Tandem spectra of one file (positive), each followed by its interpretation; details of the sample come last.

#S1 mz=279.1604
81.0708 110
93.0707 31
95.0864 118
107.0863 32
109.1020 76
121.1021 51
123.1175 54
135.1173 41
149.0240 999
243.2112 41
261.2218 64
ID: Likely formula C16H22O4 ([M+H]+, ion C16H23O4+). Likely class: Benzene and substituted derivatives. Confidence 0.96. The spectrum may be mixed. Observed at 2.9 min. Energy setting: 25.
Fragment ions: 81.0708 = C6H9+; 95.0864 = C7H11+; 109.1020 = C8H13+; 123.1175 = C9H15+; 135.1173 = C10H15+; 149.0240 = C8H5O3+
Structure candidates for C16H22O4 [M+H]+, most likely first: Dibutyl phthalate, CCCCOC(=O)c1ccccc1C(=O)OCCCC 30%; Diisobutyl phthalate, CC(C)COC(=O)c1ccccc1C(=O)OCC(C)C 6%; not listed 64%

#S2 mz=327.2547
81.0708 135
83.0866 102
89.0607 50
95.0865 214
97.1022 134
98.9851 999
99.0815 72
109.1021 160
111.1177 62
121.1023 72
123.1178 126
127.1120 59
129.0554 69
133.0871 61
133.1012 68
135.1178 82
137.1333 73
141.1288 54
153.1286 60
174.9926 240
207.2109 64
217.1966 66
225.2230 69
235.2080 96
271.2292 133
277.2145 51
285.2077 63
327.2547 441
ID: The ion is C19H35O4+. A better scan would help confirm this. Observed at 3.0 min. Energy setting: 25.

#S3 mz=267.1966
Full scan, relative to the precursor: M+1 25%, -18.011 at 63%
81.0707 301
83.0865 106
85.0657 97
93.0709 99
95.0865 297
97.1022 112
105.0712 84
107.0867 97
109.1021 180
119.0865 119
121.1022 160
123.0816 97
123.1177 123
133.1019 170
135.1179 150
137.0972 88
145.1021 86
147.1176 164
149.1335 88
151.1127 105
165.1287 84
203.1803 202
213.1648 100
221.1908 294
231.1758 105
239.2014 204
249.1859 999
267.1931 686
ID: Precursor loses H2O to 249.1859, CO to 239.2014, CH2O2 to 221.1908, CH2O2 + H2O to 203.1803. By mass alone: 165.1287 C11H17O+, 151.1127 C10H15O+, 149.1335 C11H17+, 147.1176 C11H15+, 137.0972 C9H13O+, 135.1179 C10H15+, 133.1019 C10H13+, 123.1177 C9H15+, 123.0816 C8H11O+, 119.0865 C9H11+, 109.1021 C8H13+, 107.0867 C8H11+, 105.0712 C8H9+, 97.1022 C7H13+, 95.0865 C7H11+, 93.0709 C7H9+, 85.0657 C5H9O+, 83.0865 C6H11+, 81.0707 C6H9+. Observed at 3.0 min. Energy setting: 25.

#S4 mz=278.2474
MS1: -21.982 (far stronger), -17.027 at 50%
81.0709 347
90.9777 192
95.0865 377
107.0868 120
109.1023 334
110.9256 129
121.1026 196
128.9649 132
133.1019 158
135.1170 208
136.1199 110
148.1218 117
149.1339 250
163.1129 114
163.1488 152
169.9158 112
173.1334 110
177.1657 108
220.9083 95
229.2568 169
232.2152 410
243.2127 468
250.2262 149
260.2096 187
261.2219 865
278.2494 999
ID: Tentatively Palmitamide, CCCCCCCCCCCCCCCC(N)=O or a related isomer (C16H33NO, [M+Na]+). Likely class: Fatty Acyls. Another ion of the same compound would help confirm this. Confidence 0.70. Observed at 3.0 min. Energy setting: 25.
Fragment ions: 81.0709 = C6H9+; 95.0865 = C7H11+; 107.0868 = C8H11+; 109.1023 = C8H13+; 135.1170 = C10H15+; 149.1339 = C11H17+; 177.1657 = C13H21+; 261.2219 = C16H30NaO+ loss of NH3; 278.2494 = C16H33NNaO+ (precursor)

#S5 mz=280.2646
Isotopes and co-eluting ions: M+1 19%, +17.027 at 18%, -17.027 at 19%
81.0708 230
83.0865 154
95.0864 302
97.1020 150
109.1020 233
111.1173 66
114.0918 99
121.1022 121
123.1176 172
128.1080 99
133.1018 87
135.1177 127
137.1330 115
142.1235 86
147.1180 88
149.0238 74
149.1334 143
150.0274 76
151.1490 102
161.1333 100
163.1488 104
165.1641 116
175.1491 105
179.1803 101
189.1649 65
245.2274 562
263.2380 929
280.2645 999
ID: The ion is C18H34NO+. Confidence 1.00. Observed at 3.0 min. Energy setting: 25.
Fragment ions: 81.0708 = C6H9+; 83.0865 = C6H11+; 95.0864 = C7H11+; 97.1020 = C7H13+; 109.1020 = C8H13+; 111.1173 = C8H15+; 114.0918 = C6H12NO+; 123.1176 = C9H15+; 128.1080 = C7H14NO+; 133.1018 = C10H13+; 135.1177 = C10H15+; 137.1330 = C10H17+; 142.1235 = C8H16NO+; 147.1180 = C11H15+; 149.1334 = C11H17+; 151.1490 = C11H19+; 163.1488 = C12H19+; 179.1803 = C13H23+; 245.2274 = C18H29+ loss of H2O + NH3; 280.2645 = C18H34NO+ (precursor)

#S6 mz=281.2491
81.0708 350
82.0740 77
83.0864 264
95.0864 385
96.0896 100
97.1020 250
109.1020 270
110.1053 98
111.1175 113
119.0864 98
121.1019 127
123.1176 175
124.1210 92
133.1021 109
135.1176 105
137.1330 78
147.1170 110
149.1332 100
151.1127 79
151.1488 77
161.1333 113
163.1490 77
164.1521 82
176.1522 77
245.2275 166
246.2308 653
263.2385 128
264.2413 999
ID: The ion is C18H33O2+. Confidence 0.99. The spectrum may be mixed. Observed at 2.9 min. Energy setting: 25.
Fragment ions: 81.0708 = C6H9+; 83.0864 = C6H11+; 95.0864 = C7H11+; 97.1020 = C7H13+; 109.1020 = C8H13+; 111.1175 = C8H15+; 119.0864 = C9H11+; 123.1176 = C9H15+; 133.1021 = C10H13+; 135.1176 = C10H15+; 137.1330 = C10H17+; 149.1332 = C11H17+; 151.1127 = C10H15O+; 151.1488 = C11H19+; 163.1490 = C12H19+; 245.2275 = C18H29+ loss of 2 H2O; 263.2385 = C18H31O+ loss of H2O

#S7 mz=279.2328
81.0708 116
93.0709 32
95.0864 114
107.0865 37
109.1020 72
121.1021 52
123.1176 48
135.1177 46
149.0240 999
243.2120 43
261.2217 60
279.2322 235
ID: The ion is C18H31O2+. Some main peaks are unassigned, so the spectrum may be mixed. The spectrum may be mixed. Observed at 3.0 min. Energy setting: 25.

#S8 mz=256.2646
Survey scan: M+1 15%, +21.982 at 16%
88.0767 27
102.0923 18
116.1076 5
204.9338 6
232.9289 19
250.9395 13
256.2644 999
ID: Likely formula C16H33NO ([M+H]+, ion C16H34NO+). Confidence 0.84. Observed at 2.9 min. Energy setting: 25.
Fragment ions: 88.0767 = C4H10NO+; 102.0923 = C5H12NO+; 116.1076 = C6H14NO+; 256.2644 = C16H34NO+ (precursor)
Structure candidates for C16H33NO [M+H]+, most likely first: Palmitamide, CCCCCCCCCCCCCCCC(N)=O 30%; not listed 70%

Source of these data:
Mass spectrometer: Thermo Q Exactive Plus Orbitrap
Run type: pooled QC
Method: positive mode, reversed phase C18
This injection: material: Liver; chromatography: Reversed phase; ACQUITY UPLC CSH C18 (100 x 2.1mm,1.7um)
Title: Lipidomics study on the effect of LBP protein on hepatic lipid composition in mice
